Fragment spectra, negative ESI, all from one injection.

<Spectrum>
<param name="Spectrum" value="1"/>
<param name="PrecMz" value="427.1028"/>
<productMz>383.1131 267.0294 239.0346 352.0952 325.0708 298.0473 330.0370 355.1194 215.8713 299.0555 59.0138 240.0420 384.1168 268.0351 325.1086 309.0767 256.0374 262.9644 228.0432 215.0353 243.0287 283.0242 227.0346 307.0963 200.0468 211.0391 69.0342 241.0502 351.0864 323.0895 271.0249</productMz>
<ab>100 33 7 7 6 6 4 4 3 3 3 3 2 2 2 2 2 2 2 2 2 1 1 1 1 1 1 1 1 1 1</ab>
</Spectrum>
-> Mass differences fit CO2 to 383.1131. Fragment formulas: 383.1131 C21H19O7-, 325.0708 C18H13O6-. Ion formula probably C22H19O9-. (p = 0.80).

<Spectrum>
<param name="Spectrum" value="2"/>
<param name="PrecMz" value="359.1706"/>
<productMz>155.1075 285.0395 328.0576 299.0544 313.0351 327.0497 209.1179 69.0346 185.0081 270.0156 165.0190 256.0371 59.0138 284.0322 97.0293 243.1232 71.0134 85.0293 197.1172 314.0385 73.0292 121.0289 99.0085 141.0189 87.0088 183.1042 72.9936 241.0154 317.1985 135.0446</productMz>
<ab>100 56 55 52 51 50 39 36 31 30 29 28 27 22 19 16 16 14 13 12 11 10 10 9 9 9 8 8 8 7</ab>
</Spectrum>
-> Mass differences fit C6H10O5 to 197.1172. Peaks explained: 209.1179 C12H17O3-, 155.1075 C9H15O2-. Ion formula probably C17H27O8-. (p = 0.83).

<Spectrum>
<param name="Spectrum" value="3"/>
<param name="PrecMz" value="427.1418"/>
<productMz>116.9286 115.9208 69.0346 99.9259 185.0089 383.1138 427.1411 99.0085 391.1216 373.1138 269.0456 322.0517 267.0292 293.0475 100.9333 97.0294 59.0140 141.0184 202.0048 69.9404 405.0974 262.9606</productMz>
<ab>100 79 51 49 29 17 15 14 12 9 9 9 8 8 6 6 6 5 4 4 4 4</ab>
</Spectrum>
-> Mass differences fit 2 H2O to 391.1216. Small ions: 99.0085 C4H3O3-, 97.0294 C5H5O2-, 69.0346 C4H5O-, 59.0140 C2H3O2-. No formula scored well. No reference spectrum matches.

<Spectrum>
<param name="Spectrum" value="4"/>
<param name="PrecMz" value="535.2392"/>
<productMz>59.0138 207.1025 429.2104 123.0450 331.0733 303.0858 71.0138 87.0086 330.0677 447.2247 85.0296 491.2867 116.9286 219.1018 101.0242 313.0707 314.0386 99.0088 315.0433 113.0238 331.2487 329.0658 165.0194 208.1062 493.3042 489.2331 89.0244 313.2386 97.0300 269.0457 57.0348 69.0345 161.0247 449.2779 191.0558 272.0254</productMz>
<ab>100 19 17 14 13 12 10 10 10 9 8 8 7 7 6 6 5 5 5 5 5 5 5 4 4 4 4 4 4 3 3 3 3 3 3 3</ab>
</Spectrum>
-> Assigned ions: 207.1025 C12H15O3-, 123.0450 C7H7O2-, 71.0138 C3H3O2-, 59.0138 C2H3O2-. Ion formula probably C24H39O13-. (p = 0.86).

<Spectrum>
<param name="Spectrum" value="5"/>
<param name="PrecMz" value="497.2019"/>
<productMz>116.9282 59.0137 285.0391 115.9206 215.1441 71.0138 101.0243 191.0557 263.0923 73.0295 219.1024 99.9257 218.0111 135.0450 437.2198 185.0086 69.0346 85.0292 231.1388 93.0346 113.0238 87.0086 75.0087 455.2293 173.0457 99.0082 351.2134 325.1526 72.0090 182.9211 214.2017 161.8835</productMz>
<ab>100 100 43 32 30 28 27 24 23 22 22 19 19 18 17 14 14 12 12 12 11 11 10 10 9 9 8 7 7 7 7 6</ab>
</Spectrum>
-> Peaks explained: 215.1441 C15H19O-, 101.0243 C4H5O3-, 71.0138 C3H3O2-, 59.0137 C2H3O2-. Ion formula probably C24H33O11-. (p = 0.59).

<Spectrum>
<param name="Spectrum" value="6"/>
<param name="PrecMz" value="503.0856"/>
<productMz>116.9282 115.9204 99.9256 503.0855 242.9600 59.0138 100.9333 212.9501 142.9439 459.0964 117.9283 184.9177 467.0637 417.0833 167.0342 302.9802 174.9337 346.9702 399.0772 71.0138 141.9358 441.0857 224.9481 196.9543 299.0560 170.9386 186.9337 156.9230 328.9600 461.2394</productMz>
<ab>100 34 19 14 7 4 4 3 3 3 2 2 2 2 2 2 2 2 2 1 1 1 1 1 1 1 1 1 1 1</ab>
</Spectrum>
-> Likely inorganic or metal-containing ion. (p = 0.80).

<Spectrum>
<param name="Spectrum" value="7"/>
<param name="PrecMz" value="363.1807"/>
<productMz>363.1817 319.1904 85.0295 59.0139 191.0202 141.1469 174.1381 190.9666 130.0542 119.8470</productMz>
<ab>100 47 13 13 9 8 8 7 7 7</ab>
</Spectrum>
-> Mass differences fit CO2 to 319.1904. Fragment formulas: 319.1904 C19H27O4-, 85.0295 C4H5O2-, 59.0139 C2H3O2-. C20H27O6-; most likely C20H28O6 as [M-H]-. No structure assigned. (p = 0.89).

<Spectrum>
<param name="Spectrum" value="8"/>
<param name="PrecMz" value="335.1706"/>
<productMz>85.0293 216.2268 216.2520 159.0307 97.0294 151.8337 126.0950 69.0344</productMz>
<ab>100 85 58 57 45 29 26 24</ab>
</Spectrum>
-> Assigned ions: 97.0294 C5H5O2-, 85.0293 C4H5O2-, 69.0344 C4H5O-. Ion formula probably C15H27O8-.

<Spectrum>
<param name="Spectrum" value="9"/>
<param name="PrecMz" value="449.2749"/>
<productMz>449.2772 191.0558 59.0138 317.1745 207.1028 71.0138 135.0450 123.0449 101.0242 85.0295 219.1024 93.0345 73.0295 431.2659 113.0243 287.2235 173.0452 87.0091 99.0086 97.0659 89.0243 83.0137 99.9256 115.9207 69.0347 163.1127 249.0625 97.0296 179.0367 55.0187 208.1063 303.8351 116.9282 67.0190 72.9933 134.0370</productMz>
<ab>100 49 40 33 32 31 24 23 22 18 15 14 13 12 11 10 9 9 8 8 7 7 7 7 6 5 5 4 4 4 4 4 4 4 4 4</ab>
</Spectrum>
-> Mass differences fit C6H10O5 to 287.2235. Assigned ions: 317.1745 C19H25O4-, 191.0558 C7H11O6-, 59.0138 C2H3O2-. C22H41O9-; most likely C22H42O9 as [M-H]-. No structure assigned. (p = 0.70).

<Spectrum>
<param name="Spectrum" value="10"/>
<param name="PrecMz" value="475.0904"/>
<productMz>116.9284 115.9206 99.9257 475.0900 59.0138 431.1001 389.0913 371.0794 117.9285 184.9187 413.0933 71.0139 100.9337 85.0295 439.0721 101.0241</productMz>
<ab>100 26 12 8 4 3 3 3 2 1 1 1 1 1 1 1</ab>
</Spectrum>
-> Likely inorganic or metal-containing ion. (p = 0.80).

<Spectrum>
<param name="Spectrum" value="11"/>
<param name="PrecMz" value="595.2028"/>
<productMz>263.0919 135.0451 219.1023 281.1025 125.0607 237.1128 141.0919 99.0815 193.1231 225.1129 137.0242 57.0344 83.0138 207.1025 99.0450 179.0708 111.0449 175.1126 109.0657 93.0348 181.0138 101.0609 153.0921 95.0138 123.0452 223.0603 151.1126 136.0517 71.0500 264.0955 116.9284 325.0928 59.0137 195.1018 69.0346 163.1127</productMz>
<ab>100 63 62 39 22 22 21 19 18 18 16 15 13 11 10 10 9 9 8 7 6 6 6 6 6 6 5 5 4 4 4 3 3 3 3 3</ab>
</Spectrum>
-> Main product ions: 281.1025 C14H17O6-, 263.0919 C14H15O5-, 237.1128 C13H17O4-, 219.1023 C13H15O3-, 135.0451 C8H7O2-, 125.0607 C7H9O2-. Ion formula probably C28H35O14-. (p = 0.61).

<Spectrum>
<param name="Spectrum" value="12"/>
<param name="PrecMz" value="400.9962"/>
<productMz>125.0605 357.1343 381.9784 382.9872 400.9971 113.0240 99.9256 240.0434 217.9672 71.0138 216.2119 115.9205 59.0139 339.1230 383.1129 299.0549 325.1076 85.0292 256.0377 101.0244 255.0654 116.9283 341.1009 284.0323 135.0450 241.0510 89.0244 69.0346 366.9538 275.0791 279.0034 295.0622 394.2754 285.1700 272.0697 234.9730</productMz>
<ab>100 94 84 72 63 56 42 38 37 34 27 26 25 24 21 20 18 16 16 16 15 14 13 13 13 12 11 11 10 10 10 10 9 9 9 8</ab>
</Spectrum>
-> Small ions: 125.0605 C7H9O2-, 113.0240 C5H5O3-, 85.0292 C4H5O2-, 71.0138 C3H3O2-, 59.0139 C2H3O2-. Possible markers: 113.0240 (hexuronic acid or hexose fragment). No formula scored well. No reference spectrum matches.

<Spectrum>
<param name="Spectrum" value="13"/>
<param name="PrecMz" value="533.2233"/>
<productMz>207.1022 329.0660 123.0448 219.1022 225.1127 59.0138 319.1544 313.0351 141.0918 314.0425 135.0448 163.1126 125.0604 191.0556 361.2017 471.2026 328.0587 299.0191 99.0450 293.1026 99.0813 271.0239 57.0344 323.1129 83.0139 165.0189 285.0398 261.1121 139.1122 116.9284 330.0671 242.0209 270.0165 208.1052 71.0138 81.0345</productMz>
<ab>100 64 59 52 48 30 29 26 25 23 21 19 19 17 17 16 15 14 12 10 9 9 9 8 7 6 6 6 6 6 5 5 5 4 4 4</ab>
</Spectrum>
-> Peaks explained: 219.1022 C13H15O3-, 207.1022 C12H15O3-, 123.0448 C7H7O2-. Ion formula probably C24H37O13-. (p = 0.77).

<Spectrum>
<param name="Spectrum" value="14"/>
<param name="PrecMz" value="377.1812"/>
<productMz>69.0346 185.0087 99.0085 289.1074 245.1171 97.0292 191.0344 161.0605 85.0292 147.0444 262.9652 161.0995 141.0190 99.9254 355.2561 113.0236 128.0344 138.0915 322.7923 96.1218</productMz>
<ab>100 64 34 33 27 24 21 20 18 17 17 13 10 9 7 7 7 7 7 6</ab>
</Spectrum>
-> Fragments: 185.0087 C7H5O6-, 99.0085 C4H3O3-, 69.0346 C4H5O-. Ion formula probably C17H29O9-. (p = 0.80).

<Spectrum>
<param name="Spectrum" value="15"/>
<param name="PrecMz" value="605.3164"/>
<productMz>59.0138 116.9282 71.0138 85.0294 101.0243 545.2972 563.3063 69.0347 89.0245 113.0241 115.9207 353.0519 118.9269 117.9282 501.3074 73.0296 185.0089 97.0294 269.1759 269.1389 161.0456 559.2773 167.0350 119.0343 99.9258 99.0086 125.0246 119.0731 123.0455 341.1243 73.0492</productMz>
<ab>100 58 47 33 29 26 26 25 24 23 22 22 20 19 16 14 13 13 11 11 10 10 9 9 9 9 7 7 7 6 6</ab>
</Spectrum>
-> Mass differences fit C2H2O to 563.3063. Small ions: 101.0243 C4H5O3-, 85.0294 C4H5O2-, 71.0138 C3H3O2-, 69.0347 C4H5O-, 59.0138 C2H3O2-. No formula scored well. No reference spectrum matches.

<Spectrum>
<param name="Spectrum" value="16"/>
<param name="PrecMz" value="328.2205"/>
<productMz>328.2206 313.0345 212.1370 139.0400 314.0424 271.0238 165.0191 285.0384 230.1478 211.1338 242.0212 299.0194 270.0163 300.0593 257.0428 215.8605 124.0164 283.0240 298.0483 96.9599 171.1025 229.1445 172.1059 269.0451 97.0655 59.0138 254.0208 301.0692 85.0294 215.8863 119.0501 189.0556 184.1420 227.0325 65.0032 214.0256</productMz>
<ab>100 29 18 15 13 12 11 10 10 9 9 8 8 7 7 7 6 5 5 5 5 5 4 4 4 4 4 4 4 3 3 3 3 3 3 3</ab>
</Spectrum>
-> Composition C18H31O5-; not identified further. What was isolated is the M+1 isotope of that ion.
